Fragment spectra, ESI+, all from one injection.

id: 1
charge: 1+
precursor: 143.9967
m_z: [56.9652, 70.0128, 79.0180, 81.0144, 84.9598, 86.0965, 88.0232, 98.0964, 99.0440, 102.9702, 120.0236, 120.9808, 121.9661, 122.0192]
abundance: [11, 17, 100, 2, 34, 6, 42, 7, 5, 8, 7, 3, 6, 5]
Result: Fragments with one fitting formula: 79.0180 C5H3O+. Elutes at 5.4 min.

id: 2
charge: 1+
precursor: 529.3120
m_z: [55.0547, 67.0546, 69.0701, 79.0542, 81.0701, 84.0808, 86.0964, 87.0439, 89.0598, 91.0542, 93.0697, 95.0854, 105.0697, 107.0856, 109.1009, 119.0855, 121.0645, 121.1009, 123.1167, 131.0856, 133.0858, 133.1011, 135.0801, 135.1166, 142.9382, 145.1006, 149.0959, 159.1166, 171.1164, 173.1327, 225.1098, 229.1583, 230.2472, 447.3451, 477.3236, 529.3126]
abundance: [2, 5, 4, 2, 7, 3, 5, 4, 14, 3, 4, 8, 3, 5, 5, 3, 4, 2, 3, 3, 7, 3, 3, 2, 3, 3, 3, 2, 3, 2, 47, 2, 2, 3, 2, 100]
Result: Fragments with one fitting formula: 109.1009 C8H13+, 107.0856 C8H11+, 95.0854 C7H11+, 89.0598 C4H9O2+, 86.0964 C5H12N+, 81.0701 C6H9+, 69.0701 C5H9+, 67.0546 C5H7+. Possible markers: 89.0598 (polyethylene glycol unit). Elutes at 5.4 min.

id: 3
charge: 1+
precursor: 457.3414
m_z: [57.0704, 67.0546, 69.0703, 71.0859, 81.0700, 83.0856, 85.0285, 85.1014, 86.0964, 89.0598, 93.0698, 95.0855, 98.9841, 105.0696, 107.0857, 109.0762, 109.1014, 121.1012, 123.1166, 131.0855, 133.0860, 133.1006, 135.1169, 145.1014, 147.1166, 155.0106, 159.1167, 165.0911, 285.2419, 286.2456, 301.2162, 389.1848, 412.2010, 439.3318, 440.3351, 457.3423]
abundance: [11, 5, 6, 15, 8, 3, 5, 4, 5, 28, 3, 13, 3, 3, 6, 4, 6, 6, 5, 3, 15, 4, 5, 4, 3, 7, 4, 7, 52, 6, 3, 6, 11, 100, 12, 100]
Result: Precursor loses H2O to 439.3318. Peaks explained: 439.3318 C28H43N2O2+, 285.2419 C17H33O3+. Likely formula C28H44N2O3 ([M+H]+, ion C28H45N2O3+). (p = 0.77). Elutes at 5.4 min.
Chance of each structure for C28H44N2O3 [M+H]+: CC(C)Oc1cnn(CC(=O)C2CCC3C4CCC5CC(C)(O)CCC5(C)C4CCC23C)c1, p=0.39; COCC1(O)CCC2(C)C(CCC3(C)C2CCC2(C)C(C(=O)Cn4cc(C)cn4)CCC23)C1, p=0.10; CCc1cnn(CC(=O)C2CCC3C4CCC5CC(C)(O)CCC5(COC)C4CCC23C)c1, p=0.07; COCCC12CCC(C)(O)CC1CCC1C3CCC(C(=O)Cn4cc(C)cn4)C3(C)CCC12, p=0.05; CCc1cnn(CC(=O)C2CCC3C4CCC5CC(O)(COC)CCC5(C)C4CCC23C)c1, p=0.05; not listed, p=0.34

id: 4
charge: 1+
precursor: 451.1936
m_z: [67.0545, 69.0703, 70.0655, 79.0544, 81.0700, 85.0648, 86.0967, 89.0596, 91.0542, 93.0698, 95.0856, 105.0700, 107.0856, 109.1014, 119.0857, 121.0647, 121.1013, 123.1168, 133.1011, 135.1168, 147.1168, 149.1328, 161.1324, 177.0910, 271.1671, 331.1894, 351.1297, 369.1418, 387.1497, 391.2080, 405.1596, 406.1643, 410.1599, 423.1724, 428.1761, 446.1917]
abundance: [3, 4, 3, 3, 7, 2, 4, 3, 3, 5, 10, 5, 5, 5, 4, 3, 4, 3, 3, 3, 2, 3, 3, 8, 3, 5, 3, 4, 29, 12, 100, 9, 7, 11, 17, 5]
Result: Best ion formula, uncertain: C21H32NaO9+. Another ion of the same compound would help confirm this. Much of the strong signal is not assigned to this ion. Elutes at 5.4 min.

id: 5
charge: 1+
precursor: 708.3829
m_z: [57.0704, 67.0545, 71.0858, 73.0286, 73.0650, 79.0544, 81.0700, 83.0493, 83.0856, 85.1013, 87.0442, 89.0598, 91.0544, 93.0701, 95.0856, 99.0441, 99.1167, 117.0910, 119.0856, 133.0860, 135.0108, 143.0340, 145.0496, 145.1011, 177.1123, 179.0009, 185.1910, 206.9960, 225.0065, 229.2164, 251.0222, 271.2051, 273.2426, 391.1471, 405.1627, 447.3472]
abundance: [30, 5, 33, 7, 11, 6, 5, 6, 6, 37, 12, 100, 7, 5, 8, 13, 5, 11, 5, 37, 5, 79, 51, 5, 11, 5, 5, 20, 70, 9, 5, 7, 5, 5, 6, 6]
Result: Fragments with one fitting formula: 133.0860 C6H13O3+, 117.0910 C6H13O2+, 99.0441 C5H7O2+, 89.0598 C4H9O2+, 87.0442 C4H7O2+, 85.1013 C6H13+, 71.0858 C5H11+, 57.0704 C4H9+. Possible markers: 133.0860 (polyethylene glycol unit), 89.0598 (polyethylene glycol unit). Elutes at 5.5 min.

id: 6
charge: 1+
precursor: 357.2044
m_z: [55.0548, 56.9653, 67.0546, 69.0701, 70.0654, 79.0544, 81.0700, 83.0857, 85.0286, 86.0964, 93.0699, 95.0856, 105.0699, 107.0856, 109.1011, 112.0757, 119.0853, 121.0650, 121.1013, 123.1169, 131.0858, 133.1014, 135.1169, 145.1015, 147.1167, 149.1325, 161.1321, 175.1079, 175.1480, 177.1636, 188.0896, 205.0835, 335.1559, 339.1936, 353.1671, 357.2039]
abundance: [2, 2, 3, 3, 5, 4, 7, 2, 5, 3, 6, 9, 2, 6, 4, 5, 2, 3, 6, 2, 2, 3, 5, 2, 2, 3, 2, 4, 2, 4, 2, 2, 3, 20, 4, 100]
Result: Precursor loses H2O to 339.1936. Fragments with one fitting formula: 135.1169 C10H15+, 121.1013 C9H13+, 112.0757 C6H10NO+, 107.0856 C8H11+, 95.0856 C7H11+, 93.0699 C7H9+, 85.0286 C4H5O2+, 81.0700 C6H9+. Elutes at 5.5 min.

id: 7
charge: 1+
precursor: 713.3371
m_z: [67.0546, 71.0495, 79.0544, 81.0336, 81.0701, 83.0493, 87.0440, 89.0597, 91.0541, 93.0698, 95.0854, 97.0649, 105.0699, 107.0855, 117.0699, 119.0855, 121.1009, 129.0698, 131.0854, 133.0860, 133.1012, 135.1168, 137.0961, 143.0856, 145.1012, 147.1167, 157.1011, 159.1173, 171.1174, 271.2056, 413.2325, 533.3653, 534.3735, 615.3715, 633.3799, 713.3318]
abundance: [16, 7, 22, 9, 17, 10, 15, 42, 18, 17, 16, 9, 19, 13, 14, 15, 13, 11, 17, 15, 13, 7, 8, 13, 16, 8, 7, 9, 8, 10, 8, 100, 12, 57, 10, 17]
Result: Tentative formulas, best first: C36H57O10S2+ (score 0.50, explains 100%). If right, neutral C36H56O10S2, [M+H]+. If C36H57O10S2+: assigned ions: 615.3715 C36H55O6S+, 105.0699 C8H9+, 91.0541 C7H7+, 79.0544 C6H7+. Elutes at 5.5 min.

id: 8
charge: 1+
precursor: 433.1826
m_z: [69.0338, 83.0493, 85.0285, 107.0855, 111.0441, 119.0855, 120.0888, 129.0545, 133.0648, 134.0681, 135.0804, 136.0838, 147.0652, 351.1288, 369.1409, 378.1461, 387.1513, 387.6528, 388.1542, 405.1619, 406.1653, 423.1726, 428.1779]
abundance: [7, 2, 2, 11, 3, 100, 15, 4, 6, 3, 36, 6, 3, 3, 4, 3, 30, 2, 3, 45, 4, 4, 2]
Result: Fragments with one fitting formula: 135.0804 C9H11O+, 119.0855 C9H11+, 107.0855 C8H11+, 69.0338 C4H5O+. Elutes at 5.5 min.

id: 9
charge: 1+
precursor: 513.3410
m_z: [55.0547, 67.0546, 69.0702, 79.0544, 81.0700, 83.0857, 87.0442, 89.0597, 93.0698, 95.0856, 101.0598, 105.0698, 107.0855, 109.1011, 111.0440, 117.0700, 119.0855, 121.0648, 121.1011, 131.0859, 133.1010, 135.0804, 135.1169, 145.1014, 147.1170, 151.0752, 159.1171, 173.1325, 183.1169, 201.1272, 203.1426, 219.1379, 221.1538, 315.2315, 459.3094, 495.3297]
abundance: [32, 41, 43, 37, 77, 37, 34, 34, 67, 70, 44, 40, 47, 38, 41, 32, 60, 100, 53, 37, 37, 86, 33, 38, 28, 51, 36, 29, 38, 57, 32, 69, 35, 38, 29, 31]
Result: Precursor loses H2O to 495.3297, 3 H2O to 459.3094. Likely formula C28H48O8 ([M+H]+, ion C28H49O8+). This scan alone may not settle the call. (p = 0.77). Elutes at 5.5 min.

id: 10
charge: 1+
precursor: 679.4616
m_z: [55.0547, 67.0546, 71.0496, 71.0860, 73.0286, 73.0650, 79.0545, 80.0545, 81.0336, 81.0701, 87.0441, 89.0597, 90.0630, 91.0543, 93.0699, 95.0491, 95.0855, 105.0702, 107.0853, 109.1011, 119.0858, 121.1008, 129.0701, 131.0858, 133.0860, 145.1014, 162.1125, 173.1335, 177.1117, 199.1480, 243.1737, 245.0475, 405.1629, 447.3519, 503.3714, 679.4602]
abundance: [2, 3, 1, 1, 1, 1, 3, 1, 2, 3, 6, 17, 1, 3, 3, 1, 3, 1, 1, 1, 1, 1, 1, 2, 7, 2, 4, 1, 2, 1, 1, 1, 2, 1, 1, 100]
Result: Tentatively PPG (11), CC(O)COC(C)COC(C)COC(C)COC(C)COC(C)COC(C)COC(C)COC(C)COC(C)COC(C)CO (C33H68O12, [M+Na]+). Another ion of the same compound would help confirm this. (p = 0.55). Elutes at 5.5 min.

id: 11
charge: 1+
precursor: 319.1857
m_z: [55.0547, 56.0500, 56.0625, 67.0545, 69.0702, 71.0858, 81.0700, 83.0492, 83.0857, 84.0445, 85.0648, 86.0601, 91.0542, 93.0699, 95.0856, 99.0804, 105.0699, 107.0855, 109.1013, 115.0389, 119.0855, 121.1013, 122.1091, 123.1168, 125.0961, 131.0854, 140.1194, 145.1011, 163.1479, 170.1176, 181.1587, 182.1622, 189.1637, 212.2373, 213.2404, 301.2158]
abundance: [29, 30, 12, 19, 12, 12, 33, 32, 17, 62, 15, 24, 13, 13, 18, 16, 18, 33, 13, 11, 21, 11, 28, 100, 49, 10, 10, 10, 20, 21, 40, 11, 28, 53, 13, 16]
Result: Likely formula C14H23NO6 ([M+NH4]+, ion C14H27N2O6+). Likely class: Fatty Acyls. Another ion of the same compound would help confirm this. (p = 0.90). Elutes at 5.5 min.

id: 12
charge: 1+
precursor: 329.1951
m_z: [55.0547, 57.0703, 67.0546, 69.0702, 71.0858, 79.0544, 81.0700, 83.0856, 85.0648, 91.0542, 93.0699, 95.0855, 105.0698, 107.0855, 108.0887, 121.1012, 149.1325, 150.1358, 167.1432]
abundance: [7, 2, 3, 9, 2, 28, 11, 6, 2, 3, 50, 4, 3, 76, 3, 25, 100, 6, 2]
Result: Precursor loses C6H12O6 to 149.1325. Fragment formulas: 149.1325 C11H17+, 121.1012 C9H13+, 107.0855 C8H11+, 93.0699 C7H9+, 81.0700 C6H9+, 79.0544 C6H7+. Likely formula C17H28O6 ([M+H]+, ion C17H29O6+). Likely class: Carboxylic acids and derivatives. (p = 0.88). Elutes at 5.5 min.

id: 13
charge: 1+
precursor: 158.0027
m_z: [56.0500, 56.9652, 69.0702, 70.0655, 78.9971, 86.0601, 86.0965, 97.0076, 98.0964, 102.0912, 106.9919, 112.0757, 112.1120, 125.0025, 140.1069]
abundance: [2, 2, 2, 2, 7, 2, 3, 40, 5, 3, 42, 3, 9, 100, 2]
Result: Not annotated. Elutes at 5.5 min.

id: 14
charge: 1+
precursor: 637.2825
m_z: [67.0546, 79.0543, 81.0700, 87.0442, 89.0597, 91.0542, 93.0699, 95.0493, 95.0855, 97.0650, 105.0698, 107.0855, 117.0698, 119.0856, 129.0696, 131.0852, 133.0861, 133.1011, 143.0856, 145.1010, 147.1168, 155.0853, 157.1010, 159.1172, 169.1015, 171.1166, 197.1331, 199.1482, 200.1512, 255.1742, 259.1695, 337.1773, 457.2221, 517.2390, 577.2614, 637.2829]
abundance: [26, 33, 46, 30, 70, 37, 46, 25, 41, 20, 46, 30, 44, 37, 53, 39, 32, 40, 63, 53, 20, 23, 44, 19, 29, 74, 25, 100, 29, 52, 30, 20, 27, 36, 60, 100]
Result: Precursor loses C2H4O2 to 577.2614, C6H12O6 to 457.2221. Main product ions: 199.1482 C15H19+, 171.1166 C13H15+, 89.0597 C4H9O2+. Best ion formula, uncertain: C30H46NaO13+. (p = 0.56). Elutes at 5.5 min.

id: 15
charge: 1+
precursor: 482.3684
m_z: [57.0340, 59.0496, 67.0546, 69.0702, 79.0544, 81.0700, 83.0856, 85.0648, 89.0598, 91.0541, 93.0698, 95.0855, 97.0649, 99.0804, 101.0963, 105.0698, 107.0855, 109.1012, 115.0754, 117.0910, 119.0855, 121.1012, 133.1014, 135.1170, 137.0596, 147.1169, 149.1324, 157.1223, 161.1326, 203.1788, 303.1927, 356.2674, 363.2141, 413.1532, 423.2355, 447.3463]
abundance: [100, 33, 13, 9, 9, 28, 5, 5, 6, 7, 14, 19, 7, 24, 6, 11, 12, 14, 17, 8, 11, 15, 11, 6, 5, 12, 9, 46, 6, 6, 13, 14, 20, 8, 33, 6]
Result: Main product ions: 157.1223 C9H17O2+, 99.0804 C6H11O+, 95.0855 C7H11+, 81.0700 C6H9+, 59.0496 C3H7O+, 57.0340 C3H5O+. Likely formula C24H48O8 ([M+NH4]+, ion C24H52NO8+). (p = 0.84). Elutes at 5.6 min.
Chance of each structure for C24H48O8 [M+NH4]+: C=CCOCC(C)OCC(C)OCC(C)OCC(C)OCC(C)OCC(C)OCC(C)O (in silico), p=0.10; 1,5,9,13,17,21,25,29-octaoxacyclodotriacontane, C1COCCCOCCCOCCCOCCCOCCCOCCCOCCCOC1, p=0.08; not listed, p=0.82

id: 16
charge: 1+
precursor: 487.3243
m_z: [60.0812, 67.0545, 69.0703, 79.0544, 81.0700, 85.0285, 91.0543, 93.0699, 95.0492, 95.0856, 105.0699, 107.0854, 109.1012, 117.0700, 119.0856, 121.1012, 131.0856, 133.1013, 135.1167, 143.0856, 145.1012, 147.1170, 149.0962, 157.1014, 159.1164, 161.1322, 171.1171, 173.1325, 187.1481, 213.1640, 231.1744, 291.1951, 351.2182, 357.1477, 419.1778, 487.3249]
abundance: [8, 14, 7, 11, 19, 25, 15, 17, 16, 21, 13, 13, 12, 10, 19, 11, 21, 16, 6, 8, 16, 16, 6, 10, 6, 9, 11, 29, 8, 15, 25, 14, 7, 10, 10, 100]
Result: Fragments with one fitting formula: 173.1325 C13H17+, 133.1013 C10H13+, 131.0856 C10H11+, 119.0856 C9H11+, 95.0856 C7H11+, 93.0699 C7H9+, 85.0285 C4H5O2+, 81.0700 C6H9+. Possible markers: 85.0285 (the acylcarnitine marker). Elutes at 5.6 min.

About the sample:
Species: Homo sapiens
Mass spectrometer: Q Exactive
Study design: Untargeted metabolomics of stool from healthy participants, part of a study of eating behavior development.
Material: stool
Extract: ethanol-water (9:1)
Clinical group: healthy
Method: C18 RP-UHPLC, Q Exactive, positive mode
Title: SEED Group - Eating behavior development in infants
Keywords: Metabolomics
